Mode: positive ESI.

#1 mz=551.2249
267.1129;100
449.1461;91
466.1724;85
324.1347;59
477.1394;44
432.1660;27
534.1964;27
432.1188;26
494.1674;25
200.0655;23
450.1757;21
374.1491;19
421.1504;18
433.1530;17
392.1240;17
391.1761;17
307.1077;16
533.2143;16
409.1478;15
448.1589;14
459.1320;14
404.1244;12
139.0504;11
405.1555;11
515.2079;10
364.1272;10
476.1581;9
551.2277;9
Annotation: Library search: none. No formula scored well. Losses from the precursor: NH3 to 534.1964, H2O to 533.2143. RT 4.0 min.

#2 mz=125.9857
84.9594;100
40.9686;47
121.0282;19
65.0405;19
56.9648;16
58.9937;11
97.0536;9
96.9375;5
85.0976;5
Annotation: Reads as inorganic or metal-containing ion. RT 4.0 min.

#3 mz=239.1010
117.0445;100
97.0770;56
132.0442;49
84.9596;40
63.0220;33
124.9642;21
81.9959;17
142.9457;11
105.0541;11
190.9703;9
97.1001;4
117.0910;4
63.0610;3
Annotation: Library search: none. No formula scored well. By mass alone: 117.0445 C7H5N2+, 105.0541 C4H9O3+, 63.0220 C5H3+. RT 4.0 min.

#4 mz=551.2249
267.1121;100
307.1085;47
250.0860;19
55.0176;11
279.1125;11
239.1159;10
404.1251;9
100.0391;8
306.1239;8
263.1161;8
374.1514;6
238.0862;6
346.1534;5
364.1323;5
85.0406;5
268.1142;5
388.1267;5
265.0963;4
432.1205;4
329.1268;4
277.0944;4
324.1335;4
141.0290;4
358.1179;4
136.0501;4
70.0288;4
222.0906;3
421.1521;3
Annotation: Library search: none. No formula scored well. By mass alone: 100.0391 C4H6NO2+, 55.0176 C3H3O+. RT 4.0 min.

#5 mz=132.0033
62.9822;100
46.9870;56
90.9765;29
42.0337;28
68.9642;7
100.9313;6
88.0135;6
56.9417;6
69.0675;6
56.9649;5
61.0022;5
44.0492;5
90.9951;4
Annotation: Reads as inorganic or metal-containing ion. RT 3.9 min.

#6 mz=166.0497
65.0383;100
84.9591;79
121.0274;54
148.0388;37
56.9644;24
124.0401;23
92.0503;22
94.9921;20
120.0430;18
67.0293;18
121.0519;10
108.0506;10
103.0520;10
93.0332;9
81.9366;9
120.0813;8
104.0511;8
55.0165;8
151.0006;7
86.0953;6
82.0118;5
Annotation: Ion formula C8H8NO3+; adduct and structure open. This scan alone may not settle the call. RT 3.9 min.

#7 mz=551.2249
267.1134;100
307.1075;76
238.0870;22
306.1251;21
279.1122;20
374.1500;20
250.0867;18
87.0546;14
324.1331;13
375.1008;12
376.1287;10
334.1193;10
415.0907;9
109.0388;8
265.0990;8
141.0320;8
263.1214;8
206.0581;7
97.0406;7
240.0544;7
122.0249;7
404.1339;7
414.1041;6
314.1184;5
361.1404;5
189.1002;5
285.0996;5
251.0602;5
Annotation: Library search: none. No formula scored well. By mass alone: 109.0388 C5H5N2O+, 87.0546 C3H7N2O+. RT 3.9 min.

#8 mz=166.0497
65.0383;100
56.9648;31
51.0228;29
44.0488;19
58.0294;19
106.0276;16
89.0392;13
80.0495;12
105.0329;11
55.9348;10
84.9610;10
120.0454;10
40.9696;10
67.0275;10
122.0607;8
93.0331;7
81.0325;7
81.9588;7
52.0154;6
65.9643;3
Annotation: C8H8NO3+; most likely C8H7NO3 as [M+H]+. No structure assigned. RT 3.9 min.
Annotated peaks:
- m/z 122.0607 C7H8NO+ (CO2 lost)
- m/z 106.0276 C6H4NO+ (C2H4O2 lost)
- m/z 105.0329 C7H5O+ (CH3NO2 lost)
- m/z 93.0331 C6H5O+ (C2H3NO2 lost)
- m/z 89.0392 C7H5+ (CH3NO3 lost)
- m/z 81.0325 C5H5O+ (C3H3NO2 lost)
- m/z 80.0495 C5H6N+ (C3H2O3 lost)
- m/z 65.0383 C5H5+ (C3H3NO3 lost)
- m/z 58.0294 C2H4NO+ (C6H4O2 lost)
- m/z 51.0228 C4H3+ (C4H5NO3 lost)
Chance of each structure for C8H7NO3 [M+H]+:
- 0.13 4-Pyridoxolactone, Cc1ncc2c(c1O)C(=O)OC2
- 0.04 O=C1CCc2ncc(O)c(O)c21 (in silico)
- 0.83 other

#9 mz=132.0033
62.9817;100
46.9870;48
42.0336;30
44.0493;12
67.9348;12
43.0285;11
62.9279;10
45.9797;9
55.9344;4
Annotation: Reads as inorganic or metal-containing ion. RT 3.9 min.

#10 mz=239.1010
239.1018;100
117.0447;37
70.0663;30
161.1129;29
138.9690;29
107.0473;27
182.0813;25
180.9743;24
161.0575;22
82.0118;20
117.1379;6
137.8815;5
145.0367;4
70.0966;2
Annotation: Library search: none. No formula scored well. By mass alone: 117.0447 C7H5N2+. RT 4.0 min.

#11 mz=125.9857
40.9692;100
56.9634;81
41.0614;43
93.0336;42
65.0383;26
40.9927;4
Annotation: Reads as inorganic or metal-containing ion. This scan alone may not settle the call. RT 4.0 min.

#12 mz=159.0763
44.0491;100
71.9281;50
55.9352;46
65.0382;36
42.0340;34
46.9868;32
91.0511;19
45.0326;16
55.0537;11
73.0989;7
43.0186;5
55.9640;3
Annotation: Tentative composition C6H11N2O3+. RT 3.9 min.
Annotated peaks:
- m/z 65.0382 C5H5+ (CH6N2O3 lost)
- m/z 55.0537 C4H7+ (C2H4N2O3 lost)
- m/z 45.0326 C2H5O+ (C4H6N2O2 lost)
- m/z 44.0491 C2H6N+ (C4H5NO3 lost)
- m/z 43.0186 C2H3O+ (C4H8N2O2 lost)
- m/z 42.0340 C2H4N+ (C4H7NO3 lost)

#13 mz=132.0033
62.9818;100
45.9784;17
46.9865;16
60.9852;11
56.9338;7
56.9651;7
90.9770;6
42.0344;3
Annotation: Reads as inorganic or metal-containing ion. RT 3.9 min.

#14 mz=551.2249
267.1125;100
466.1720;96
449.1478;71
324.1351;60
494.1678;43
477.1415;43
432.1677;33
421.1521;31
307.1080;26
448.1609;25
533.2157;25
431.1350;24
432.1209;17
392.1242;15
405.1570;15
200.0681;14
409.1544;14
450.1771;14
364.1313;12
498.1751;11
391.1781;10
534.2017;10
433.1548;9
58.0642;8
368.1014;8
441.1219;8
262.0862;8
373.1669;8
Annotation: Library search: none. No formula scored well. Losses from the precursor: H2O to 533.2157. By mass alone: 58.0642 C3H8N+. RT 4.0 min.

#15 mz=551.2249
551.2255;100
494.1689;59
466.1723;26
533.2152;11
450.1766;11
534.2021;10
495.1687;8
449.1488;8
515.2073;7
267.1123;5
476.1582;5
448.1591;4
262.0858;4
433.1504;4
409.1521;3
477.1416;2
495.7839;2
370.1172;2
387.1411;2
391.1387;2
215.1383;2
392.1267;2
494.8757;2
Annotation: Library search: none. Formula candidates: C23H39N2O11S+, score 0.13. Losses from the precursor: H2O to 533.2152. RT 3.9 min.

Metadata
Sample origin: Aspergillus section Flavi
Mass spectrometer: Agilent Quadrupole Time-of-Flight LC/MS
Sample: medium: Czapek yeast agar (CYA); material: agar culture plugs; extract: isopropanol:ethyl acetate (1:3) with 1% formic acid; time: 7 days
Project: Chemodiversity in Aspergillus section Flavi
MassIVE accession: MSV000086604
